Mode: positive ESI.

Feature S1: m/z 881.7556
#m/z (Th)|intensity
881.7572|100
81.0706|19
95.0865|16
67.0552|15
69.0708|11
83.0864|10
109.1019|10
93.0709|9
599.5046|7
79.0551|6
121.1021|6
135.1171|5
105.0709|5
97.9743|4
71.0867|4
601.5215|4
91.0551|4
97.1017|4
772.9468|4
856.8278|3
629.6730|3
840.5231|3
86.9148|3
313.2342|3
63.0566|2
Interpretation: Low-mass fragments fit 135.1171 C10H15+, 121.1021 C9H13+, 109.1019 C8H13+, 105.0709 C8H9+, 97.1017 C7H13+, 95.0865 C7H11+, 93.0709 C7H9+, 91.0551 C7H7+, 83.0864 C6H11+, 81.0706 C6H9+, 79.0551 C6H7+, 69.0708 C5H9+, 67.0552 C5H7+. Often a marker: 91.0551 (benzyl or tropylium); isomers are possible. It comes off at 5.2 min.

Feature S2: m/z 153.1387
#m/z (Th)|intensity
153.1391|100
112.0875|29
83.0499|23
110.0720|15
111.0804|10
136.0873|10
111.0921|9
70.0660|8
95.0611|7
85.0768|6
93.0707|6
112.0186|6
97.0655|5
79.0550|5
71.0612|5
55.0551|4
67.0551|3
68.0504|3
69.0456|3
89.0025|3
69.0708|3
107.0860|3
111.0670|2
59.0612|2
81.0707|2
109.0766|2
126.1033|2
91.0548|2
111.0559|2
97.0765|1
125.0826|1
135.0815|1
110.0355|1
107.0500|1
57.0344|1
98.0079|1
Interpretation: Ion formula probably C9H17N2+. This scan alone may not settle the call. It comes off at 4.8 min.

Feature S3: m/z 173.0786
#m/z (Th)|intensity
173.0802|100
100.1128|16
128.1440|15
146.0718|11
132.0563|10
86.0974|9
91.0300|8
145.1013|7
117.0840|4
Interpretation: Unassigned. It comes off at 4.7 min.

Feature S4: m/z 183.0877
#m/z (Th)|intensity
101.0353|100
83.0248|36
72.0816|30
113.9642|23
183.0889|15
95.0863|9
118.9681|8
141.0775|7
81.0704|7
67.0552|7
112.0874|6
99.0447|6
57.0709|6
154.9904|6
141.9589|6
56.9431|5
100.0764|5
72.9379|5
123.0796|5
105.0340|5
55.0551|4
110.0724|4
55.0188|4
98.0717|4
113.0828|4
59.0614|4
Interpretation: Candidate ion formulas, none certain: C7H11N4O2+ 0.63. If right, neutral C7H10N4O2, [M+H]+. If C7H11N4O2+: fragments: 141.0775 C5H9N4O+, 113.0828 C4H9N4+, 112.0874 C5H10N3+, 110.0724 C5H8N3+, 101.0353 C3H5N2O2+, 100.0764 C5H10NO+, 99.0447 C5H7O2+, 98.0717 C4H8N3+, 83.0248 C3H3N2O+, 72.0816 C4H10N+, 67.0552 C5H7+, 59.0614 C2H7N2+, 57.0709 C4H9+, 55.0551 C4H7+, 55.0188 C3H3O+. It comes off at 5.2 min.

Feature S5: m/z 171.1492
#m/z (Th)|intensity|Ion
171.1496|100|C9H19N2O+ (precursor)
72.0452|78|C3H6NO+ loss of C6H13N
89.0717|76|C3H9N2O+ loss of C6H10
100.1128|24|C6H14N+ loss of C3H5NO
83.0863|21|C6H11+ loss of C3H8N2O
55.0551|18|C4H7+ loss of C5H12N2O
84.0451|7|C4H6NO+ loss of C5H13N
93.0583|6|
130.1593|5|
92.0502|4|C6H6N+ loss of C3H13NO
94.0614|4|
72.0816|3|C4H10N+ loss of C5H9NO
Interpretation: Likely formula C9H18N2O ([M+H]+, ion C9H19N2O+). It comes off at 5.2 min.
Chance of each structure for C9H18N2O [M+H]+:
3-Cyclohexyl-1,1-dimethylurea, CN(C)C(=O)NC1CCCCC1 0.24
something else 0.76

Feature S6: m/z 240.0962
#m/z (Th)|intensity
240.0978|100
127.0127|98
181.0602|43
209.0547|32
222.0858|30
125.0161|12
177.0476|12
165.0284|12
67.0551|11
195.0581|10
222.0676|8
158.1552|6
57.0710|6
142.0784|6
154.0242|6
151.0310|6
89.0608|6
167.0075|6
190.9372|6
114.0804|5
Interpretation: Ion formula probably C13H17ClNO+. What was isolated is the M+2 isotope of that ion. It comes off at 4.8 min.

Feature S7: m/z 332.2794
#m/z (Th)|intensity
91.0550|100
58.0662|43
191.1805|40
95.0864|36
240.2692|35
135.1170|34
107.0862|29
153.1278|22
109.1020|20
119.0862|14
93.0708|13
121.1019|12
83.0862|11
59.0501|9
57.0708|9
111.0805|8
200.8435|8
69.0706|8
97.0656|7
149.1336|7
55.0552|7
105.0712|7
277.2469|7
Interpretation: Low-mass fragments fit 121.1019 C9H13+, 119.0862 C9H11+, 109.1020 C8H13+, 107.0862 C8H11+, 105.0712 C8H9+, 97.0656 C6H9O+, 95.0864 C7H11+, 93.0708 C7H9+, 91.0550 C7H7+, 83.0862 C6H11+, 69.0706 C5H9+, 59.0501 C3H7O+, 57.0708 C4H9+, 55.0552 C4H7+. Often a marker: 91.0550 (benzyl or tropylium); isomers are possible. It comes off at 5.4 min.

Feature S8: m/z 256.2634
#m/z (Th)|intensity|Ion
256.2641|100|C16H34NO+ (precursor)
88.0765|16|C4H10NO+ loss of C12H24
239.1502|14|
70.0669|12|
57.0708|12|C4H9+ loss of C12H25NO
89.0604|11|
102.0920|8|C5H12NO+ loss of C11H22
74.0608|6|C3H8NO+ loss of C13H26
69.0708|5|C5H9+ loss of C11H25NO
83.0864|5|C6H11+ loss of C10H23NO
95.0865|4|C7H11+ loss of C9H23NO
81.0709|3|C6H9+ loss of C10H25NO
55.0550|3|C4H7+
161.9093|3|
85.0000|3|
193.1976|3|
179.1791|3|
144.9329|3|
Interpretation: Tentatively Palmitamide, CCCCCCCCCCCCCCCC(N)=O or a related isomer (C16H33NO, [M+H]+). Likely class: Fatty Acyls. It comes off at 5.2 min.
Chance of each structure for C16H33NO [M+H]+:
Palmitamide, CCCCCCCCCCCCCCCC(N)=O 0.56
something else 0.44

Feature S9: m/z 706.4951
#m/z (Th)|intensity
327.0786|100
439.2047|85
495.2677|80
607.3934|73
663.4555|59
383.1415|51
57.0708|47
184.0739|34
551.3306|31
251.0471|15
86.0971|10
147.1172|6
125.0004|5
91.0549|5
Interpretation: Low-mass fragments fit 147.1172 C11H15+, 91.0549 C7H7+, 86.0971 C5H12N+, 57.0708 C4H9+. It comes off at 5.0 min.

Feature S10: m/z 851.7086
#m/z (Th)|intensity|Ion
851.7107|100|C53H96NaO6+ (precursor)
81.0707|21|C6H9+
67.0552|17|C5H7+
95.0863|16|C7H11+
69.0708|15|C5H9+
578.5215|11|
771.5919|8|
355.0691|8|
79.0553|8|C6H7+
120.0587|8|C8H8O+•
71.0870|8|C5H11+
93.0707|7|C7H9+
192.9074|7|
96.0554|6|
Interpretation: Likely formula C53H96O6 ([M+Na]+, ion C53H96NaO6+). Likely class: Glycerolipids. This scan alone may not settle the call. It comes off at 4.9 min.

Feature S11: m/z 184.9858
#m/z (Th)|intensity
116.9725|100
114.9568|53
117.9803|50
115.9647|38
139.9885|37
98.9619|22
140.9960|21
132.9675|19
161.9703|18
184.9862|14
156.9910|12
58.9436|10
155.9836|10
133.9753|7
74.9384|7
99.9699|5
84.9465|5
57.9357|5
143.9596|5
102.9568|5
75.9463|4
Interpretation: Reads as inorganic or metal-containing ion. It comes off at 4.7 min.

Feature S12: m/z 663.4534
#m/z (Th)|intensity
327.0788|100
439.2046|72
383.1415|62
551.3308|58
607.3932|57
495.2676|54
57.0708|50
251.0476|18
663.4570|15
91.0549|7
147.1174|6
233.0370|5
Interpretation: Losses from the precursor: C4H8 to 607.3932. Low-mass fragments fit 147.1174 C11H15+, 91.0549 C7H7+, 57.0708 C4H9+. Candidate ion formulas, none certain: C44H59N2O3+ 0.13. It comes off at 5.0 min.

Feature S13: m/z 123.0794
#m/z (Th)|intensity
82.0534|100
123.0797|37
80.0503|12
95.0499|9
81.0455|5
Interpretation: Low-mass fragments fit 95.0499 C6H7O+, 80.0503 C5H6N+. It comes off at 5.3 min.

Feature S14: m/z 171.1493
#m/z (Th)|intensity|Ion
171.1497|100|C9H19N2O+ (precursor)
89.0716|77|C3H9N2O+ loss of C6H10
72.0452|73|C3H6NO+ loss of C6H13N
83.0863|22|C6H11+ loss of C3H8N2O
100.1128|16|C6H14N+ loss of C3H5NO
55.0552|15|C4H7+ loss of C5H12N2O
84.0453|6|C4H6NO+ loss of C5H13N
130.1594|6|
94.0612|4|
130.0505|3|
Interpretation: [M+H]+ of C9H18N2O; best candidate, uncertain: 3-Cyclohexyl-1,1-dimethylurea, CN(C)C(=O)NC1CCCCC1. It comes off at 4.7 min.
Chance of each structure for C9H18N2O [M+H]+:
3-Cyclohexyl-1,1-dimethylurea, CN(C)C(=O)NC1CCCCC1 0.52
something else 0.48

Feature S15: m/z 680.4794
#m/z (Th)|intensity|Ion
327.0789|100|C18H16O4P+
439.2044|99|C26H32O4P+
495.2672|84|C30H40O4P+ loss of C12H27N
607.3924|71|
663.4541|61|
383.1416|52|C22H24O4P+
57.0708|42|C4H9+ (piece *C(C)(C)C)
551.3313|31|C34H48O4P+ loss of C8H19N
251.0477|11|C12H12O4P+
91.0549|10|C7H7+
147.1173|6|C11H15+
368.3152|4|
Interpretation: Likely Tris(2,4-di-tert-butylphenyl)phosphate, CC(C)(C)c1ccc(OP(=O)(Oc2ccc(C(C)(C)C)cc2C(C)(C)C)Oc2ccc(C(C)(C)C)cc2C(C)(C)C)c(C(C)(C)C)c1 (C42H63O4P, [M+NH4]+). Likely class: Organic phosphoric acids and derivatives. It comes off at 5.0 min.
Chance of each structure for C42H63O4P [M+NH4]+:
Tris(2,4-di-tert-butylphenyl)phosphate, CC(C)(C)c1ccc(OP(=O)(Oc2ccc(C(C)(C)C)cc2C(C)(C)C)Oc2ccc(C(C)(C)C)cc2C(C)(C)C)c(C(C)(C)C)c1 0.71
something else 0.29

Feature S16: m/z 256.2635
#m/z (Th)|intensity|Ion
256.2641|100|C16H34NO+ (precursor)
88.0764|13|C4H10NO+ loss of C12H24
57.0708|12|C4H9+ loss of C12H25NO
89.0604|9|
239.1500|8|
133.0865|5|
214.1083|4|
71.0862|4|C5H11+ loss of C11H23NO
69.0708|4|C5H9+ loss of C11H25NO
102.0923|4|C5H12NO+ loss of C11H22
74.0611|3|C3H8NO+ loss of C13H26
252.7947|3|
81.0708|3|C6H9+ loss of C10H25NO
55.0553|3|C4H7+
60.0452|3|C2H6NO+ loss of C14H28
85.9560|2|
238.1001|2|
Interpretation: Likely Palmitamide, CCCCCCCCCCCCCCCC(N)=O or a close isomer (C16H33NO, [M+H]+). Likely class: Fatty Acyls. It comes off at 4.8 min.
Chance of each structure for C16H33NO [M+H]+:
Palmitamide, CCCCCCCCCCCCCCCC(N)=O 0.83
something else 0.17

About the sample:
Acquired on: Q Exactive Plus
Study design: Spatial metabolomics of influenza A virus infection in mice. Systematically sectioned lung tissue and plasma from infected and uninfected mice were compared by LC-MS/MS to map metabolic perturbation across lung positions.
Sample metadata: method: C8 reverse phase, positive polarity, ddMS2, Q Exactive Plus; run type: blank
Project: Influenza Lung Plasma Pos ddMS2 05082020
